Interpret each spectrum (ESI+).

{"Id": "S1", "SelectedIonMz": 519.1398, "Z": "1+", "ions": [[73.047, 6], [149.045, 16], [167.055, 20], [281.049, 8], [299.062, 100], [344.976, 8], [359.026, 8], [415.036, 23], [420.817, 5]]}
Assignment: Likely siloxane background ion. Observed at 193 s. CE 22.5.

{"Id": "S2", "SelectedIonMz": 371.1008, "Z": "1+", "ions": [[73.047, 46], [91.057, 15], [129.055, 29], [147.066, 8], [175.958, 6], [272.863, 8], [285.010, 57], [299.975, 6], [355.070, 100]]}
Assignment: Likely siloxane background ion. Observed at 321 s. CE 22.5.

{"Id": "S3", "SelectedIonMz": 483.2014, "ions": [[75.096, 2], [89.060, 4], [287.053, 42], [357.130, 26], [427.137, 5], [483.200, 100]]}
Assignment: Candidate ion formulas, none certain: C20H36O11P+ (91% of fragment height). Neutral losses: C4H8 to 427.137. Small ions: 89.060 C4H9O2+. Observed at 48 s. CE 22.5.

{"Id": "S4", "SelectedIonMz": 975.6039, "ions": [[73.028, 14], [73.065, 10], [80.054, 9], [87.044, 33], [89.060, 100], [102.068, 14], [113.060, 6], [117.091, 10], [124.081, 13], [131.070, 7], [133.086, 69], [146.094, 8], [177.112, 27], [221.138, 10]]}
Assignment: Small ions: 89.060 C4H9O2+, 87.044 C4H7O2+, 73.028 C3H5O2+. The spectrum may be mixed. Observed at 37 s. CE 22.5.

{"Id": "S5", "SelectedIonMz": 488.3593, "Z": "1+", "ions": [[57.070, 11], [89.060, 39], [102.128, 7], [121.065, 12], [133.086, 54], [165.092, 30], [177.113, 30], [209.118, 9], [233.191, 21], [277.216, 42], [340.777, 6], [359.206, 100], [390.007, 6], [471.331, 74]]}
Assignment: [M+NH4]+ of C26H46O7, probably CC(C)(C)CC(C)(C)c1ccc(OCCOCCOCCOCCOCCOCCO)cc1. Likely class: Benzene and substituted derivatives. Observed at 84 s. CE 22.5.
Possible structures for C26H46O7 [M+NH4]+ (probability): CC(C)(C)CC(C)(C)c1ccc(OCCOCCOCCOCCOCCOCCO)cc1, p=0.76; not listed, p=0.24
Peak assignments: 57.070 C4H9+ (piece *C(C)(C)C); 121.065 C8H9O+; 165.092 C10H13O2+; 209.118 C12H17O3+; 233.191 C16H25O+ (piece *CCOc1ccc(C(C)(C)CC(C)(C)C)cc1); 359.206 C18H31O7+ (piece *c1ccc(OCCOCCOCCOCCOCCOCCO)cc1); 471.331 C26H47O7+ (loss of NH3)

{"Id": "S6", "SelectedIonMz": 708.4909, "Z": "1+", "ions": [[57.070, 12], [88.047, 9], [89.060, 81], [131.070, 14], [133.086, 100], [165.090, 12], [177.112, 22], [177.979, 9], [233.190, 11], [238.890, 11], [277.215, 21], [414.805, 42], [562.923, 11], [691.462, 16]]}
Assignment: Tentatively Octoxynol-11, CC(C)(C)CC(C)(C)c1ccc(OCCOCCOCCOCCOCCOCCOCCOCCOCCOCCOCCO)cc1 (C36H66O12, [M+NH4]+). Likely class: Benzene and substituted derivatives. Observed at 78 s. CE 22.5.
Possible structures for C36H66O12 [M+NH4]+ (probability): Octoxynol-11, CC(C)(C)CC(C)(C)c1ccc(OCCOCCOCCOCCOCCOCCOCCOCCOCCOCCOCCO)cc1, p=0.58; not listed, p=0.42
Peak assignments: 57.070 C4H9+; 89.060 C4H9O2+; 131.070 C6H11O3+; 133.086 C6H13O3+; 177.112 C8H17O4+; 233.190 C16H25O+; 277.215 C18H29O2+; 691.462 C36H67O12+ (loss of NH3)

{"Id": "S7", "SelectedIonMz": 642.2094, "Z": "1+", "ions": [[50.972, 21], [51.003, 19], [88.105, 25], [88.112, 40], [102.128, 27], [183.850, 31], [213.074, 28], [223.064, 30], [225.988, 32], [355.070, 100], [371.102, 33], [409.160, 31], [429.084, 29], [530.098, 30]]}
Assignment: Small ions: 102.128 C6H16N+, 88.112 C5H14N+. Observed at 261 s. CE 22.5.

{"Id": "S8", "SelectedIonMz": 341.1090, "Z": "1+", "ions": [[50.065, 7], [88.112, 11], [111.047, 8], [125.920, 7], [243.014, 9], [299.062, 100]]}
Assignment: Neutral losses: C3H6 to 299.062. Small ions: 88.112 C5H14N+. Observed at 130 s. CE 22.5.

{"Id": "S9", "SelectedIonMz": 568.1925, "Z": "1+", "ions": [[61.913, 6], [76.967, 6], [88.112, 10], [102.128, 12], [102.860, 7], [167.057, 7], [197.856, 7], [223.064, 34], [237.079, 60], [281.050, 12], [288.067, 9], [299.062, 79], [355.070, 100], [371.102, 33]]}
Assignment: Small ions: 102.128 C6H16N+, 88.112 C5H14N+. Observed at 286 s. CE 22.5.

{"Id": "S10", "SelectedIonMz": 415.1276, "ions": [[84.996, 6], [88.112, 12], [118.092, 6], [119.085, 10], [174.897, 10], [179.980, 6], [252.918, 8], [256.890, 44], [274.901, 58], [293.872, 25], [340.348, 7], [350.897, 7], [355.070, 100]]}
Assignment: Small ions: 119.085 C9H11+, 88.112 C5H14N+. Observed at 193 s. CE 22.5.

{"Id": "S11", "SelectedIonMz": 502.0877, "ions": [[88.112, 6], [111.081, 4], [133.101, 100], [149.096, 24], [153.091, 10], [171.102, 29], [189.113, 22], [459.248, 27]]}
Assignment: Candidate ion formulas, none certain: C21H22NNaO10P+ (73% of fragment height). Small ions: 133.101 C10H13+, 88.112 C5H14N+. The spectrum may be mixed. Observed at 133 s. CE 22.5.

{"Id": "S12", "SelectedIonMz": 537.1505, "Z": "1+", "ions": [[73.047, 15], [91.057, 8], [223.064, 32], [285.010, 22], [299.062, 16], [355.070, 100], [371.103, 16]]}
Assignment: Likely siloxane background ion. Observed at 192 s. CE 22.5.

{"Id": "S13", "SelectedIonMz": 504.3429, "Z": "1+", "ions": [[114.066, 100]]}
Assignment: Candidate ion formulas, none certain: C28H46N3O5+ (79% of fragment height). Observed at 279 s. CE 22.5.

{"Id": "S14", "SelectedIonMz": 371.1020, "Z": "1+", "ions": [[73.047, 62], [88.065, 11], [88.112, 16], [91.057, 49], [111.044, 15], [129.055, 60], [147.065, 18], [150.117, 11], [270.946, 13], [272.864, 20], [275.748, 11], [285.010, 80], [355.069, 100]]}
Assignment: Likely siloxane background ion. Observed at 294 s. CE 22.5.

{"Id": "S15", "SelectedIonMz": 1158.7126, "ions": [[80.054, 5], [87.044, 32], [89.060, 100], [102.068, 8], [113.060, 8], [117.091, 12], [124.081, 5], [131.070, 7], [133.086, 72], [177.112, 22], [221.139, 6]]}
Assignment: Likely multiply charged ion. This ion alone may not settle the call. The spectrum may be mixed. Observed at 39 s. CE 22.5.

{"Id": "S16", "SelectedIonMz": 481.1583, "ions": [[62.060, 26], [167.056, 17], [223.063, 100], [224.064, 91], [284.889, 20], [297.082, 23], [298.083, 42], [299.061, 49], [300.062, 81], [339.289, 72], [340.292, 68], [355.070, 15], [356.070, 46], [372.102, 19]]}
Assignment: Small ions: 62.060 C2H8NO+. The spectrum may be mixed. Observed at 130 s. CE 22.5.

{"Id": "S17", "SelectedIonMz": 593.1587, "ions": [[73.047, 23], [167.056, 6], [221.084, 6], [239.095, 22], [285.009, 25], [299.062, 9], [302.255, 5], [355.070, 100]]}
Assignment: Likely siloxane background ion. Observed at 262 s. CE 22.5.

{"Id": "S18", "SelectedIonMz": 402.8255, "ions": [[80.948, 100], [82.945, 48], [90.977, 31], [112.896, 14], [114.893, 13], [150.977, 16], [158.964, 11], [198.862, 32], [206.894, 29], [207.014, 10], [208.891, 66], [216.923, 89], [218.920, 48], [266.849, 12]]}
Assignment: Likely inorganic or metal-containing ion. Observed at 43 s. CE 22.5.

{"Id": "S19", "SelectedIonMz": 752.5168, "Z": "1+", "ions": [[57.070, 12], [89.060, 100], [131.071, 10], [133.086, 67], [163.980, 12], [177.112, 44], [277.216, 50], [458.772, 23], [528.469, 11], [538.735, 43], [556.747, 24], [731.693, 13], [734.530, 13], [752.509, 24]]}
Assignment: Tentative composition C38H74NO13+. Observed at 78 s. CE 22.5.
Peak assignments: 57.070 C4H9+; 89.060 C4H9O2+; 131.071 C6H11O3+; 133.086 C6H13O3+; 177.112 C8H17O4+; 277.216 C18H29O2+; 752.509 precursor

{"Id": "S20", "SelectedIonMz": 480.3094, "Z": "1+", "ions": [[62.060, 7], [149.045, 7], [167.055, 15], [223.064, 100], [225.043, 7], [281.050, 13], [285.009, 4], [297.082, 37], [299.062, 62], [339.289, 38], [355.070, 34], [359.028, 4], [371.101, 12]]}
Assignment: Neutral losses: C2H8NO4P to 339.289. Small ions: 62.060 C2H8NO+. The spectrum may be mixed. Observed at 131 s. CE 22.5.

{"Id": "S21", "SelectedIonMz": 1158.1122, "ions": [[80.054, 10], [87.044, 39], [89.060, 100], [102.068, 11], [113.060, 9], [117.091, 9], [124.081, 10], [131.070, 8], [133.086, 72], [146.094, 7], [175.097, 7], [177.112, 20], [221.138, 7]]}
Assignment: Small ions: 89.060 C4H9O2+, 87.044 C4H7O2+. The spectrum may be mixed. Observed at 39 s. CE 22.5.

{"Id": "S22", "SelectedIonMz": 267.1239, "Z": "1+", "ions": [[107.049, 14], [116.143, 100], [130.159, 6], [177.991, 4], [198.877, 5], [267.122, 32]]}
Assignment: Unknown. Observed at 55 s. CE 22.5.

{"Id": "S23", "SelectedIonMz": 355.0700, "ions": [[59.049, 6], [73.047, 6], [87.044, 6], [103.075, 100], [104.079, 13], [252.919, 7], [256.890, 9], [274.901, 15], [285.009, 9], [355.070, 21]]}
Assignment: Small ions: 87.044 C4H7O2+, 59.049 C3H7O+. Observed at 261 s. CE 22.5.

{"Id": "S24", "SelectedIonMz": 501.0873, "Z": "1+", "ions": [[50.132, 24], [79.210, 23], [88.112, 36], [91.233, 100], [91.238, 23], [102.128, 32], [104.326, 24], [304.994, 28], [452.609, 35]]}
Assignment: Tentative composition C23H21F3KN2O3S+. This ion alone may not settle the call. Some main peaks are unassigned, so the spectrum may be mixed. Observed at 139 s. CE 22.5.

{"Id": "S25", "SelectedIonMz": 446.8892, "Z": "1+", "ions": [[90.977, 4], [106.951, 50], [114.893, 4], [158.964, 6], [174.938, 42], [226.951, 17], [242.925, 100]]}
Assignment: Likely inorganic or metal-containing ion. Observed at 45 s. CE 22.5.

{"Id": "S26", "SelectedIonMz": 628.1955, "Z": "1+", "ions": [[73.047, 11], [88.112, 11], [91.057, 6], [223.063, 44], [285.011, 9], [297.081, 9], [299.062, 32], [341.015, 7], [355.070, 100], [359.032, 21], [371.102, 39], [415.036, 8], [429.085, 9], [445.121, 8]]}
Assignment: Likely siloxane background ion. Observed at 321 s. CE 22.5.

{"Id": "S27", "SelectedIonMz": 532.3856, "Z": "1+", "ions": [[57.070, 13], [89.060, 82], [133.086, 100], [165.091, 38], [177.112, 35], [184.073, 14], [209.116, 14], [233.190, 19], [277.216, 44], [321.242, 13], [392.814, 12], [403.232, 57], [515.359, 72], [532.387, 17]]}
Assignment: [M+NH4]+ of C28H50O8, probably CC(C)(C)CC(C)(C)c1ccc(OCCOCCOCCOCCOCCOCCOCCO)cc1. Likely class: Benzene and substituted derivatives. Observed at 90 s. CE 22.5.
Possible structures for C28H50O8 [M+NH4]+ (probability): CC(C)(C)CC(C)(C)c1ccc(OCCOCCOCCOCCOCCOCCOCCO)cc1, p=0.76; not listed, p=0.24
Peak assignments: 57.070 C4H9+ (piece *C(C)(C)C); 165.091 C10H13O2+; 184.073 C9H12O4+•; 209.116 C12H17O3+; 233.190 C16H25O+ (piece *CCOc1ccc(C(C)(C)CC(C)(C)C)cc1); 277.216 C18H29O2+ (piece *CCOCCOc1ccc(C(C)(C)CC(C)(C)C)cc1); 403.232 C20H35O8+ (piece *c1ccc(OCCOCCOCCOCCOCCOCCOCCO)cc1); 515.359 C28H51O8+ (loss of NH3); 532.387 precursor

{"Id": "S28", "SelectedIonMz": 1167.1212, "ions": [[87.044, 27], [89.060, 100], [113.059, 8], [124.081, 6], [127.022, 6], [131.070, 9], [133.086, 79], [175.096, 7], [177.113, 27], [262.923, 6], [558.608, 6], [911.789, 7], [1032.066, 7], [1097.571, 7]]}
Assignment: Small ions: 89.060 C4H9O2+, 87.044 C4H7O2+. The spectrum may be mixed. Observed at 40 s. CE 22.5.

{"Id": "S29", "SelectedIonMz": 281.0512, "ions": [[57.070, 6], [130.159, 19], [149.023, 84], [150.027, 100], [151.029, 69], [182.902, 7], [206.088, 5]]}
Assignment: Small ions: 57.070 C4H9+. Observed at 133 s. CE 22.5.

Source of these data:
Source: Homo sapiens
Mass spectrometer: Thermo Q Exactive Orbitrap
This injection: material: HepG2 cells; method: Reversed phase; Acquity CSH C18 (100 x 2.1mm, 1.7um); treatment: untreated control; time: 24 h; strain: HepG2
Study: Monophasic lipidomics extraction in cancer cell line
